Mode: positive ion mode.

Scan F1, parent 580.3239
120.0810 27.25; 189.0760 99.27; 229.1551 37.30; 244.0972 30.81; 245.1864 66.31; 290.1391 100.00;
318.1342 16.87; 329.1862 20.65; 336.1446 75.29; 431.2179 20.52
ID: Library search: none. Ranked ion formulas (unconfirmed): C29H46N3O9+ (score 0.63, explains 97%). The first would be C29H45N3O9 as [M+H]+. Assuming C29H46N3O9+: peaks explained: 431.2179 C23H31N2O6+, 336.1446 C17H22NO6+, 329.1862 C19H25N2O3+, 318.1342 C17H20NO5+, 290.1391 C16H20NO4+, 245.1864 C12H25N2O3+, 244.0972 C14H14NO3+, 229.1551 C11H21N2O3+, 189.0760 C8H13O5+. Observed at 284 s.

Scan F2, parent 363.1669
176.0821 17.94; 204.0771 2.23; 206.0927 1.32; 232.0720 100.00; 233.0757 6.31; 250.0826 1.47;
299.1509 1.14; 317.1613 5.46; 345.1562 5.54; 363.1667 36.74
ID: Ion formula probably C17H23N4O5+. (p = 0.69). Observed at 251 s.
Annotated peaks: 176.0821 = C9H10N3O+; 232.0720 = C11H10N3O3+; 317.1613 = C16H21N4O3+ loss of CH2O2; 345.1562 = C17H21N4O4+ loss of H2O; 363.1667 = C17H23N4O5+ precursor

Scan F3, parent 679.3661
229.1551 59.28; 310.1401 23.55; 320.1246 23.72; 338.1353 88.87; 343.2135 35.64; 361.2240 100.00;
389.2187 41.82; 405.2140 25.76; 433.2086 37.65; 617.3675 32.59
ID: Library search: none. No formula scored well. Observed at 248 s.

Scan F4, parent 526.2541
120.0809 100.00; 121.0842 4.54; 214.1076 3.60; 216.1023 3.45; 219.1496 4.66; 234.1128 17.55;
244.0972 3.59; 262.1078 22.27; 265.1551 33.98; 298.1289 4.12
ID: Ion C28H36N3O7+, likely [M+H]+ of C28H35N3O7; structure open. Class: Carboxylic acids and derivatives. (p = 0.79). Observed at 288 s.
Annotated peaks: 219.1496 = C13H19N2O+; 234.1128 = C13H16NO3+; 262.1078 = C14H16NO4+; 265.1551 = C14H21N2O3+; 298.1289 = C14H20NO6+
Candidates for C28H35N3O7 [M+H]+, with the chance of each: CC(C)C(NC(=O)C(Cc1ccccc1)NC(=O)C(Cc1ccccc1)NC(=O)CCCC(=O)O)C(=O)O (in silico) (10%); not listed (90%)

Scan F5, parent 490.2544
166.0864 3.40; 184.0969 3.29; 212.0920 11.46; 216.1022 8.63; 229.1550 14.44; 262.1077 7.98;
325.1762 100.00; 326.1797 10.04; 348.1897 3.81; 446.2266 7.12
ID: Ion C25H36N3O7+, likely [M+H]+ of C25H35N3O7; structure open. (p = 0.77). Observed at 252 s.
Annotated peaks: 212.0920 = C10H14NO4+; 216.1022 = C13H14NO2+; 229.1550 = C11H21N2O3+; 262.1077 = C14H16NO4+; 325.1762 = C16H25N2O5+

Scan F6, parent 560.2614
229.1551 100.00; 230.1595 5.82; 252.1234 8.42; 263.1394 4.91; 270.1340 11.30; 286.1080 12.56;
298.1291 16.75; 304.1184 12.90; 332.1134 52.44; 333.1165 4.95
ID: Ion C28H38N3O9+, likely [M+H]+ of C28H37N3O9; structure open. (p = 0.89). Observed at 265 s.
Annotated peaks: 229.1551 = C11H21N2O3+; 252.1234 = C13H18NO4+; 263.1394 = C14H19N2O3+; 270.1340 = C13H20NO5+; 286.1080 = C16H16NO4+; 298.1291 = C14H20NO6+; 304.1184 = C16H18NO5+; 332.1134 = C17H18NO6+

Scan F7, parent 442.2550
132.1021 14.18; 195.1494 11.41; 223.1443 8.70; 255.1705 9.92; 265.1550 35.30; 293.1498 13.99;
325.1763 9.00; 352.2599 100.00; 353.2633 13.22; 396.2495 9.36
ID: Ion formula probably C21H36N3O7+. (p = 0.82). Observed at 261 s.
Annotated peaks: 132.1021 = C6H14NO2+; 195.1494 = C11H19N2O+; 223.1443 = C12H19N2O2+; 255.1705 = C13H23N2O3+; 265.1550 = C14H21N2O3+; 293.1498 = C15H21N2O4+; 325.1763 = C16H25N2O5+; 352.2599 = C19H34N3O3+ loss of C2H2O4; 396.2495 = C20H34N3O5+ loss of CH2O2

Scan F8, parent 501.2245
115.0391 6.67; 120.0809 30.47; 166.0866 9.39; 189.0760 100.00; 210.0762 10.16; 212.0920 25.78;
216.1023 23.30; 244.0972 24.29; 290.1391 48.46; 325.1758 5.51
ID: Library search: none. Ranked ion formulas (unconfirmed): C26H33N2O8+ (score 0.14, explains 94%). By mass alone: 115.0391 C5H7O3+. Observed at 261 s.

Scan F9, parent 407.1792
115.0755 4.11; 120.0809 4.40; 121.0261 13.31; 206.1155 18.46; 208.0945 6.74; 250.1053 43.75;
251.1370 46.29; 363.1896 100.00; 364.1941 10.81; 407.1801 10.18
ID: Ion C18H28N2NaO7+, likely [M+Na]+ of C18H28N2O7; structure open. (p = 0.85). Observed at 272 s.
Annotated peaks: 115.0755 = C6H11O2+; 121.0261 = C5H6NaO2+; 206.1155 = C10H17NNaO2+; 208.0945 = C9H15NNaO3+; 250.1053 = C11H17NNaO4+; 251.1370 = C11H20N2NaO3+; 363.1896 = C17H28N2NaO5+ loss of CO2; 407.1801 = C18H28N2NaO7+ precursor

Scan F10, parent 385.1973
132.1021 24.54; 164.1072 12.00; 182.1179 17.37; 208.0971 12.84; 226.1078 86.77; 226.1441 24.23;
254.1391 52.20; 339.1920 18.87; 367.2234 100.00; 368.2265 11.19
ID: Ion C18H29N2O7+, likely [M+H]+ of C18H28N2O7; structure open. (p = 0.83). Observed at 270 s.
Annotated peaks: 132.1021 = C6H14NO2+; 164.1072 = C10H14NO+; 182.1179 = C10H16NO2+; 208.0971 = C11H14NO3+; 226.1078 = C11H16NO4+; 226.1441 = C12H20NO3+; 254.1391 = C13H20NO4+; 339.1920 = C17H27N2O5+ loss of CH2O2

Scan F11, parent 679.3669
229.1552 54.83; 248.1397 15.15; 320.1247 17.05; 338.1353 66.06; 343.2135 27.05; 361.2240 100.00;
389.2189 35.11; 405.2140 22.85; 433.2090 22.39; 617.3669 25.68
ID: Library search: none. No formula scored well. Observed at 280 s.

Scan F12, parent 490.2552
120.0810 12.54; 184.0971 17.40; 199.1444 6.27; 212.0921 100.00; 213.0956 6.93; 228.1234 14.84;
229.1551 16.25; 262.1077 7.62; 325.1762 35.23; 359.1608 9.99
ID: Ion C25H36N3O7+, likely [M+H]+ of C25H35N3O7; structure open. (p = 0.88). Observed at 281 s.
Annotated peaks: 184.0971 = C9H14NO3+; 199.1444 = C10H19N2O2+; 212.0921 = C10H14NO4+; 228.1234 = C11H18NO4+; 229.1551 = C11H21N2O3+; 262.1077 = C14H16NO4+; 325.1762 = C16H25N2O5+; 359.1608 = C19H23N2O5+

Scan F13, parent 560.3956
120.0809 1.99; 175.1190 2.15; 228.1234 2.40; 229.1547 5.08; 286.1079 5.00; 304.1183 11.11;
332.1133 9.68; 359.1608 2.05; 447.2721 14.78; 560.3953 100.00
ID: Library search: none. No formula scored well. Observed at 247 s.

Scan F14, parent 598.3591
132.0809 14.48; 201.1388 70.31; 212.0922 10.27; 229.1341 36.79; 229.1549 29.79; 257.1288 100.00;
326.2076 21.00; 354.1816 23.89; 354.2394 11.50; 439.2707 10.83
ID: Ion C32H48N5O6+, likely [M+H]+ of C32H47N5O6; structure open. (p = 0.76). Observed at 254 s.
Annotated peaks: 132.0809 = C9H10N+; 201.1388 = C13H17N2+; 212.0922 = C10H14NO4+; 229.1341 = C14H17N2O+; 229.1549 = C11H21N2O3+; 257.1288 = C15H17N2O2+; 326.2076 = C16H28N3O4+; 354.1816 = C20H24N3O3+; 354.2394 = C18H32N3O4+; 439.2707 = C25H35N4O3+

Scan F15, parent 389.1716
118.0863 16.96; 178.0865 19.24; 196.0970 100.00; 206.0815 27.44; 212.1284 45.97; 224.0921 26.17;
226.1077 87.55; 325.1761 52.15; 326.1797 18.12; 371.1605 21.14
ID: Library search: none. Ranked ion formulas (unconfirmed): C20H25N2O6+ (score 0.43, explains 80%). Losses from the precursor: H2O to 371.1605. By mass alone: 118.0863 C5H12NO2+. Observed at 251 s.

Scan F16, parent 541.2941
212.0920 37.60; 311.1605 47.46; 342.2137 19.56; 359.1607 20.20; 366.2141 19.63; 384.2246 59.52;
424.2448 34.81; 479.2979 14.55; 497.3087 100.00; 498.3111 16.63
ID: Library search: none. No formula scored well. Observed at 255 s.

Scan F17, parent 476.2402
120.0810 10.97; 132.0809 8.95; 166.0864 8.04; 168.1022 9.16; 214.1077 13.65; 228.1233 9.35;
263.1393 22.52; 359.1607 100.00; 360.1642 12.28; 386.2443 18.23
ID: Ion formula probably C27H35NNaO5+. This ion alone may not settle the call. (p = 0.54). Observed at 273 s.
Annotated peaks: 132.0809 = C9H10N+; 166.0864 = C9H12NO2+; 168.1022 = C9H14NO2+; 214.1077 = C10H16NO4+; 228.1233 = C11H18NO4+; 359.1607 = C22H24NaO3+; 386.2443 = C25H33NNaO+ loss of C2H2O4

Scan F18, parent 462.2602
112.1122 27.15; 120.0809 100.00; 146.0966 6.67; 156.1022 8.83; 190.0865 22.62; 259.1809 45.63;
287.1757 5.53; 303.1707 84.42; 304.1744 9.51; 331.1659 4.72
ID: Ion C24H36N3O6+, likely [M+H]+ of C24H35N3O6; structure open. (p = 0.87). Observed at 298 s.
Annotated peaks: 112.1122 = C7H14N+; 146.0966 = C10H12N+; 156.1022 = C8H14NO2+; 190.0865 = C11H12NO2+; 259.1809 = C16H23N2O+; 287.1757 = C17H23N2O2+; 303.1707 = C17H23N2O3+; 331.1659 = C18H23N2O4+

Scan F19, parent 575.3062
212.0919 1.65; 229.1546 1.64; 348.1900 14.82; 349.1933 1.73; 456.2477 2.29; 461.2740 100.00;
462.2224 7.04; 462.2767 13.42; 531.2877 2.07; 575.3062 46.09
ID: Ion C27H44N4NaO8+, likely [M+Na]+ of C27H44N4O8; structure open. This ion alone may not settle the call. (p = 0.89). Observed at 258 s.
Annotated peaks: 348.1900 = C16H27N3NaO4+; 461.2740 = C22H38N4NaO5+; 575.3062 = C27H44N4NaO8+ precursor

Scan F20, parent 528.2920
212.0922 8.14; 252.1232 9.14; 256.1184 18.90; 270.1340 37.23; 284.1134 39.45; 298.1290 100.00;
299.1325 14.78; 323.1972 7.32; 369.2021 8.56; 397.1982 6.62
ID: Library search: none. Ranked ion formulas (unconfirmed): C25H42N3O9+ (score 0.15, explains 100%). Observed at 264 s.

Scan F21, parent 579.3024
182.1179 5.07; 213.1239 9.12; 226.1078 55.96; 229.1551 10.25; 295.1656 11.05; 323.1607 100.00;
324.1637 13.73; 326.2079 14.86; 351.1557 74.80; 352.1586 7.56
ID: Ion C28H43N4O9+, likely [M+H]+ of C28H42N4O9; structure open. (p = 0.77). Observed at 269 s.
Annotated peaks: 182.1179 = C10H16NO2+; 213.1239 = C10H17N2O3+; 226.1078 = C11H16NO4+; 229.1551 = C11H21N2O3+; 295.1656 = C15H23N2O4+; 323.1607 = C16H23N2O5+; 326.2079 = C16H28N3O4+; 351.1557 = C17H23N2O6+

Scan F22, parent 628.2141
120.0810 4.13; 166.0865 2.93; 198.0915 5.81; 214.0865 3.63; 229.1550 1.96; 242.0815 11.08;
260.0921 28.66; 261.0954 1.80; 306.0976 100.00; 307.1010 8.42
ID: Ion formula probably C30H34N3O12+. This ion alone may not settle the call. (p = 0.60). Observed at 260 s.
Annotated peaks: 198.0915 = C13H12NO+; 242.0815 = C14H12NO3+; 260.0921 = C14H14NO4+; 306.0976 = C15H16NO6+

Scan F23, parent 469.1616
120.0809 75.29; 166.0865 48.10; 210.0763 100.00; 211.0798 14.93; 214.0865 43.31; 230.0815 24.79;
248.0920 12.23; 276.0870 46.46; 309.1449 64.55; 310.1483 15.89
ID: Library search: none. Ranked ion formulas (unconfirmed): C24H25N2O8+ (score 0.67, explains 91%). Assuming C24H25N2O8+: assigned ions: 276.0870 C14H14NO5+, 248.0920 C13H14NO4+, 230.0815 C13H12NO3+, 214.0865 C13H12NO2+, 210.0763 C10H12NO4+, 166.0865 C9H12NO2+. Observed at 252 s.

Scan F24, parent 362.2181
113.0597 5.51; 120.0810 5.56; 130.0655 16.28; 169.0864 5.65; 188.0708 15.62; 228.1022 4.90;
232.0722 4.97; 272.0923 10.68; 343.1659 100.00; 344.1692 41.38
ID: Ion formula probably C17H32NO7+. A better scan would help confirm this. Some main peaks are unassigned, so the spectrum may be mixed. Observed at 264 s.

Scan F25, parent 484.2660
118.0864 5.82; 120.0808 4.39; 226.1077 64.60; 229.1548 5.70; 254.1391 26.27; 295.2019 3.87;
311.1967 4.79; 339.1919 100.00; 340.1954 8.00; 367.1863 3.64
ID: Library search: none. Ranked ion formulas (unconfirmed): C23H38N3O8+ (score 0.46, explains 95%). By mass alone: 118.0864 C5H12NO2+. Observed at 297 s.

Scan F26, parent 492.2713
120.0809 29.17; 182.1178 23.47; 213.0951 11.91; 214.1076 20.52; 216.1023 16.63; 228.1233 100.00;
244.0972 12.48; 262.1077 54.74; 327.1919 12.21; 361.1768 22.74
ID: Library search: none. Ranked ion formulas (unconfirmed): C25H38N3O7+ (score 0.14, explains 100%). Observed at 272 s.

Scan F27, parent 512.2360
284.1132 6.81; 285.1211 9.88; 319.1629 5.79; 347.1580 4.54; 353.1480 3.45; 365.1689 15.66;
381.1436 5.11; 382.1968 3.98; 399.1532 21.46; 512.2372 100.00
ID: Ion formula probably C25H35N3NaO7+. (p = 0.59). Observed at 261 s.
Annotated peaks: 284.1132 = C13H18NO6+; 285.1211 = C14H18N2NaO3+; 319.1629 = C15H24N2NaO4+; 347.1580 = C16H24N2NaO5+; 353.1480 = C18H22N2NaO4+; 365.1689 = C16H26N2NaO6+; 381.1436 = C19H22N2NaO5+; 382.1968 = C18H28N3O6+; 399.1532 = C19H24N2NaO6+; 512.2372 = C25H35N3NaO7+ precursor

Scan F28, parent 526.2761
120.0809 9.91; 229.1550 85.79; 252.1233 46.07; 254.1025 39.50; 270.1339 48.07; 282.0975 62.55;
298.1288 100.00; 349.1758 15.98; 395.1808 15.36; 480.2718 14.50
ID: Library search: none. Ranked ion formulas (unconfirmed): C25H40N3O9+ (score 0.66, explains 100%). The first would be C25H39N3O9 as [M+H]+. Assuming C25H40N3O9+: assigned ions: 480.2718 C24H38N3O7+, 395.1808 C19H27N2O7+, 349.1758 C18H25N2O5+, 298.1288 C14H20NO6+, 282.0975 C13H16NO6+, 270.1339 C13H20NO5+, 254.1025 C12H16NO5+, 252.1233 C13H18NO4+, 229.1550 C11H21N2O3+. Losses from the precursor: CH2O2 to 480.2718. Observed at 252 s.

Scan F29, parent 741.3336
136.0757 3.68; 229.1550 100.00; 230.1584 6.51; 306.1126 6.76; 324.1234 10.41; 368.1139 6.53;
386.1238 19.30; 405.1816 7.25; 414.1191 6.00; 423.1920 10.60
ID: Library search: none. No formula scored well. Observed at 252 s.

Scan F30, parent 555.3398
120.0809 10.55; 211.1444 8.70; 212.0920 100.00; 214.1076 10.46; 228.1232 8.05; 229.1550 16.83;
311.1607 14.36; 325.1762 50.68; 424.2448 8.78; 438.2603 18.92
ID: Ion C27H47N4O8+, likely [M+H]+ of C27H46N4O8; structure open. (p = 0.71). Observed at 271 s.
Annotated peaks: 211.1444 = C11H19N2O2+; 212.0920 = C10H14NO4+; 214.1076 = C10H16NO4+; 228.1232 = C11H18NO4+; 229.1550 = C11H21N2O3+; 311.1607 = C15H23N2O5+; 325.1762 = C16H25N2O5+; 424.2448 = C21H34N3O6+; 438.2603 = C22H36N3O6+

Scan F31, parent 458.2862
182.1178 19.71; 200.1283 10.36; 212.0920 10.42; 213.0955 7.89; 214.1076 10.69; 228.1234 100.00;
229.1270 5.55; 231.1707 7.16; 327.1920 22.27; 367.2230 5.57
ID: Ion C22H40N3O7+, likely [M+H]+ of C22H39N3O7; structure open. (p = 0.88). Observed at 258 s.
Annotated peaks: 182.1178 = C10H16NO2+; 200.1283 = C10H18NO3+; 212.0920 = C10H14NO4+; 214.1076 = C10H16NO4+; 228.1234 = C11H18NO4+; 231.1707 = C11H23N2O3+; 327.1920 = C16H27N2O5+; 367.2230 = C19H31N2O5+ loss of C3H9NO2

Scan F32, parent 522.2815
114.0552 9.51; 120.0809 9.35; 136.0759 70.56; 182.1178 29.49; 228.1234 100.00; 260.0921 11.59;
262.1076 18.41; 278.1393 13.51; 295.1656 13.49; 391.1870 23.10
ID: Ion C26H40N3O8+, likely [M+H]+ of C26H39N3O8; structure open. (p = 0.88). Observed at 257 s.
Annotated peaks: 114.0552 = C5H8NO2+; 182.1178 = C10H16NO2+; 228.1234 = C11H18NO4+; 260.0921 = C14H14NO4+; 262.1076 = C14H16NO4+; 278.1393 = C15H20NO4+; 295.1656 = C15H23N2O4+; 391.1870 = C20H27N2O6+

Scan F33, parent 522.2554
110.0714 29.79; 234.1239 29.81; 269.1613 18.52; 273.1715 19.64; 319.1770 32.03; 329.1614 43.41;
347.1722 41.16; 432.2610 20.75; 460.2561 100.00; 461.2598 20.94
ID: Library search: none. No formula scored well. Losses from the precursor: C8H13NO5 to 319.1770. By mass alone: 110.0714 C5H8N3+. Observed at 248 s.

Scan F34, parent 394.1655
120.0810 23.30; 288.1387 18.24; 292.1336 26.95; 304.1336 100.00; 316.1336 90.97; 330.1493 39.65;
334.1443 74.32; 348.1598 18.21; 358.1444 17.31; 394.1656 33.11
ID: Ion C23H24NO5+, likely [M+H]+ of C23H23NO5; structure open. (p = 0.72). Observed at 267 s.
Annotated peaks: 288.1387 = C20H18NO+; 292.1336 = C19H18NO2+; 304.1336 = C20H18NO2+ loss of C3H6O3; 316.1336 = C21H18NO2+ loss of C2H6O3; 330.1493 = C22H20NO2+ loss of CH2O2 + H2O; 334.1443 = C21H20NO3+ loss of C2H4O2; 348.1598 = C22H22NO3+ loss of CH2O2; 358.1444 = C23H20NO3+ loss of 2 H2O; 394.1656 = C23H24NO5+ precursor

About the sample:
Species: Rhizobacter sp. OV335
MS platform: Q Exactive
Run details: strain: Rhizobacter sp. OV335; extract: methanol-water (1:1); material: culture supernatant; method: C18 reverse phase, positive mode, Q Exactive; medium: R2A
Data set: Populus trees 153 microbial isolates
